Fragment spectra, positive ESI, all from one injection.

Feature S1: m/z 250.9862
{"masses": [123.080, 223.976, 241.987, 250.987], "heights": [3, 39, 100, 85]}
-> Reads as inorganic or metal-containing ion. RT = 78.1 min

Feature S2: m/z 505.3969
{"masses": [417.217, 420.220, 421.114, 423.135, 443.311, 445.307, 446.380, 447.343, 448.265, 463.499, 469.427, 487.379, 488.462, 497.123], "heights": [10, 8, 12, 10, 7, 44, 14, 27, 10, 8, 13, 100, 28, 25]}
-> Best ion formula, uncertain: C30H53N2O4+. A better scan would help confirm this. RT = 78.2 min

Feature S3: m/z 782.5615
{"masses": [523.478, 599.495, 722.770, 723.526, 724.453, 764.592], "heights": [3, 16, 6, 100, 11, 3], "assignment": ["", "", "", "C40H77NaO7P+ (loss of C2H5NO)", "", ""]}
-> Lipid PC 34:1 (C42H82NO8P, [M+Na]+); chains and positions are not fixed. A better scan would help confirm this. RT = 78.3 min

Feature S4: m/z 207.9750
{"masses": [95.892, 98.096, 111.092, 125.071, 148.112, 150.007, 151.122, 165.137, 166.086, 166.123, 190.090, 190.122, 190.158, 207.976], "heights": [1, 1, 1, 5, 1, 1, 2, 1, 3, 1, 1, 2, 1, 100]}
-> Formula: undetermined. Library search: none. RT = 78.3 min

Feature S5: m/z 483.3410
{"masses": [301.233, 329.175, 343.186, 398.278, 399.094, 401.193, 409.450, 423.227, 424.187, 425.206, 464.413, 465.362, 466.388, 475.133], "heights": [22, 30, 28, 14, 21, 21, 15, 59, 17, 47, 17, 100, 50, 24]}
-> Best ion formula, uncertain: C29H48NaO4+. A better scan would help confirm this. RT = 78.4 min

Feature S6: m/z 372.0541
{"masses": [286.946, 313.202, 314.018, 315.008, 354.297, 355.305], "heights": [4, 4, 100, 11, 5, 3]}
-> Reads as inorganic or metal-containing ion. A better scan would help confirm this. RT = 78.4 min

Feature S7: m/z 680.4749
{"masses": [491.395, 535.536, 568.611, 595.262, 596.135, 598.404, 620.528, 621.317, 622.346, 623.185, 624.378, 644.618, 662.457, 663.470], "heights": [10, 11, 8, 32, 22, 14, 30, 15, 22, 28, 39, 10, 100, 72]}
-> Best ion formula, uncertain: C42H67NO4P+. This ion alone may not settle the call. RT = 78.5 min

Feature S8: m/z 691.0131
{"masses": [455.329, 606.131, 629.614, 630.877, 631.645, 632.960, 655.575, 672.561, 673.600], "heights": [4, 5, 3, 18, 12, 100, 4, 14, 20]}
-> Reads as inorganic or metal-containing ion. RT = 78.5 min

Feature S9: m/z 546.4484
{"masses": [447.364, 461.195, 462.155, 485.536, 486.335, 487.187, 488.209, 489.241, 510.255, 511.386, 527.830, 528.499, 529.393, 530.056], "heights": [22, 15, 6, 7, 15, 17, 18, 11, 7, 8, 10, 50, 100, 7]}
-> Best ion formula, uncertain: C34H60NO4+. A better scan would help confirm this. Much of the strong signal is not assigned to this ion. RT = 78.5 min

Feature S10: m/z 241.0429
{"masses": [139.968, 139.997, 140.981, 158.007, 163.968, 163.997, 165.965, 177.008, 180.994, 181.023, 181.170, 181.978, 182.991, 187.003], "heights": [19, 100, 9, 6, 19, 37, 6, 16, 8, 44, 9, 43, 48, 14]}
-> Reads as inorganic or metal-containing ion. A better scan would help confirm this. RT = 78.6 min

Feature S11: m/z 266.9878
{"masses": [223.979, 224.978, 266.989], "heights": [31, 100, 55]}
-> Reads as inorganic or metal-containing ion. RT = 78.6 min

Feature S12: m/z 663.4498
{"masses": [439.202, 495.264, 551.326, 607.389], "heights": [14, 100, 72, 21], "assignment": ["C26H32O4P+", "C30H40O4P+ (loss of C12H24)", "C34H48O4P+ (loss of C8H16)", "C38H56O4P+ (loss of C4H8)"]}
-> Tentatively Tris(2,4-di-tert-butylphenyl)phosphate, CC(C)(C)c1ccc(OP(=O)(Oc2ccc(C(C)(C)C)cc2C(C)(C)C)Oc2ccc(C(C)(C)C)cc2C(C)(C)C)c(C(C)(C)C)c1 (C42H63O4P, [M+H]+). Likely class: Organic phosphoric acids and derivatives. RT = 78.7 min.
Chance of each structure for C42H63O4P [M+H]+: Tris(2,4-di-tert-butylphenyl)phosphate, CC(C)(C)c1ccc(OP(=O)(Oc2ccc(C(C)(C)C)cc2C(C)(C)C)Oc2ccc(C(C)(C)C)cc2C(C)(C)C)c(C(C)(C)C)c1: 0.54 | tris(3,5-ditert-butylphenyl) phosphate, CC(C)(C)c1cc(OP(=O)(Oc2cc(C(C)(C)C)cc(C(C)(C)C)c2)Oc2cc(C(C)(C)C)cc(C(C)(C)C)c2)cc(C(C)(C)C)c1: 0.04 | none of these: 0.42

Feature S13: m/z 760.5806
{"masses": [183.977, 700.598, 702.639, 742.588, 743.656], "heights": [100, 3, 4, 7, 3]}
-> Best ion formula, uncertain: C42H83NO8P+. Likely class: Glycerophospholipids. RT = 78.7 min

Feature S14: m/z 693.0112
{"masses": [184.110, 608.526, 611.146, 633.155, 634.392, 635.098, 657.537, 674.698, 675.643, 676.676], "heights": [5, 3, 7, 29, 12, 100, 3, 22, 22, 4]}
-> Reads as inorganic or metal-containing ion. A better scan would help confirm this. RT = 78.9 min

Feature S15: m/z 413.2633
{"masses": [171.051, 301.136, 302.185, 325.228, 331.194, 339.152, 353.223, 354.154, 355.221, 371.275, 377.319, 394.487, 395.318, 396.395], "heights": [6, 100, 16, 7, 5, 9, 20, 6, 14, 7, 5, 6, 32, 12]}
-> Best ion formula, uncertain: C24H38NaO4+. A better scan would help confirm this. RT = 79.0 min

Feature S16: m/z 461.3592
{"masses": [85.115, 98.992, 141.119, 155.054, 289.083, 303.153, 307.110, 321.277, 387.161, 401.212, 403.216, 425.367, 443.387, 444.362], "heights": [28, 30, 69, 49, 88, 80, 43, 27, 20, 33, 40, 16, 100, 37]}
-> Best ion formula, uncertain: C29H49O4+. A better scan would help confirm this. Much of the strong signal is not assigned to this ion. RT = 79.0 min

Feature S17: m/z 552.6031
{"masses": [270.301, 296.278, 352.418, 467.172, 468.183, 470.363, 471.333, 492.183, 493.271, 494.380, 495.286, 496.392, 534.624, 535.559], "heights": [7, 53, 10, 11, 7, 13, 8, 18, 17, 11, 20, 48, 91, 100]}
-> Best ion formula, uncertain: C37H78NO+. A better scan would help confirm this. RT = 79.1 min

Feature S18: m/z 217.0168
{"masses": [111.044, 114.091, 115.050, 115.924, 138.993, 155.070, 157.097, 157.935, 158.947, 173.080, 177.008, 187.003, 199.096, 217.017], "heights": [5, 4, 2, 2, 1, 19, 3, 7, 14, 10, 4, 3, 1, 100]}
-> Formula: undetermined. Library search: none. RT = 79.1 min

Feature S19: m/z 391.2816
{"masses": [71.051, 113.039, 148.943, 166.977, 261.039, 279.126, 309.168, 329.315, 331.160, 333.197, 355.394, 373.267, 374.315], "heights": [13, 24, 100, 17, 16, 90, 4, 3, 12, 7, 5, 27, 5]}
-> Best ion formula, uncertain: C24H39O4+. Much of the strong signal is not assigned to this ion. RT = 79.2 min

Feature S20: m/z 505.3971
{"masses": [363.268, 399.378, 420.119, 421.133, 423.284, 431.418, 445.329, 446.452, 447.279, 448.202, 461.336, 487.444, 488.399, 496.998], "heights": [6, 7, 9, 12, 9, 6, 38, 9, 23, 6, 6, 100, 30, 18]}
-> Best ion formula, uncertain: C30H53N2O4+. A better scan would help confirm this. RT = 79.2 min

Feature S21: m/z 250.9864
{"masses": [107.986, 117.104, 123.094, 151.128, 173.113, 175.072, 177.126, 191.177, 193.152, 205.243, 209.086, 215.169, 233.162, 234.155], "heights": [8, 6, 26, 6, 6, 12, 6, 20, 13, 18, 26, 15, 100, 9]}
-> Reads as inorganic or metal-containing ion. A better scan would help confirm this. RT = 79.3 min

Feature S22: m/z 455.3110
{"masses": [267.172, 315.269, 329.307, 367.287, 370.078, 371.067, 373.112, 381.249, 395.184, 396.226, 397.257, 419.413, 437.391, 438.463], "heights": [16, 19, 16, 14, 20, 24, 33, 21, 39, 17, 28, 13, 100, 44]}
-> Best ion formula, uncertain: C27H44NaO4+. This ion alone may not settle the call. RT = 79.3 min

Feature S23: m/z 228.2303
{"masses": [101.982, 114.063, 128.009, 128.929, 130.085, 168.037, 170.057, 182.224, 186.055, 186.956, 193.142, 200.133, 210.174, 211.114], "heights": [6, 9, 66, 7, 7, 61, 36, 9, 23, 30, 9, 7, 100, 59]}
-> Best ion formula, uncertain: C14H30NO+. A better scan would help confirm this. Much of the strong signal is not assigned to this ion. RT = 79.3 min

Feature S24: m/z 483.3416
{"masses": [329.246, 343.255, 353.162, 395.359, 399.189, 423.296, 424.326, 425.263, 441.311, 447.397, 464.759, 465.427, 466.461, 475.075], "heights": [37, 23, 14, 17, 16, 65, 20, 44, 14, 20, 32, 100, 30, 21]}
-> Best ion formula, uncertain: C29H48NaO4+. A better scan would help confirm this. RT = 79.4 min

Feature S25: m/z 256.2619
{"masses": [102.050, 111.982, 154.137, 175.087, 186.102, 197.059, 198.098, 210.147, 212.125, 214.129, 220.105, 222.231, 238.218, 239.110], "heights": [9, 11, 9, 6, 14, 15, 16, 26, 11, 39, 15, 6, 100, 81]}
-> Best ion formula, uncertain: C16H34NO+. Much of the strong signal is not assigned to this ion. RT = 79.4 min

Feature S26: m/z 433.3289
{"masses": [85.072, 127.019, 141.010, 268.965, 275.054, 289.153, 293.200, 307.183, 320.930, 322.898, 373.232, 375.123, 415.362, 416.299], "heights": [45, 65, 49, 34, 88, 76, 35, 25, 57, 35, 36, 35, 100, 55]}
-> Best ion formula, uncertain: C27H45O4+. A better scan would help confirm this. Much of the strong signal is not assigned to this ion. RT = 79.5 min

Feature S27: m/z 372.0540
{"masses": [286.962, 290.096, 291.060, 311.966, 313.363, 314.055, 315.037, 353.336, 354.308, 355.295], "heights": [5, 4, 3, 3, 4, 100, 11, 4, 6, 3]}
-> Reads as inorganic or metal-containing ion. A better scan would help confirm this. RT = 79.5 min

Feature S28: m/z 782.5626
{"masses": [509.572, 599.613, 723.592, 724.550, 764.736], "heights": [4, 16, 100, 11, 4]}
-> The ion is C42H82NNaO8P+. A better scan would help confirm this. RT = 79.5 min

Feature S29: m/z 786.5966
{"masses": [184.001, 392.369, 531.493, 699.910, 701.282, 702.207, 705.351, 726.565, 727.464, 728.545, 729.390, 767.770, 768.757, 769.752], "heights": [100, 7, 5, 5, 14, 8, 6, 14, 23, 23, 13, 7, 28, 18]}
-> Best ion formula, uncertain: C44H85NO8P+. RT = 79.6 min

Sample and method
Species: Homo sapiens
MS platform: LTQ Orbitrap Velos
Study design: Human Calu-3 2B4 lung cells were mock-treated or infected with MERS-CoV variants (icMERS, RFP-reporter, and deletion mutants delta16, delta35, delta4b) and sampled over a time course. Lipid extracts were analysed to study the host lipidome response to infection.
Sample metadata: treatment: mock infection; material: Calu-3 2B4 cells; time: 18 hours; method: lipidomics, positive mode
Project: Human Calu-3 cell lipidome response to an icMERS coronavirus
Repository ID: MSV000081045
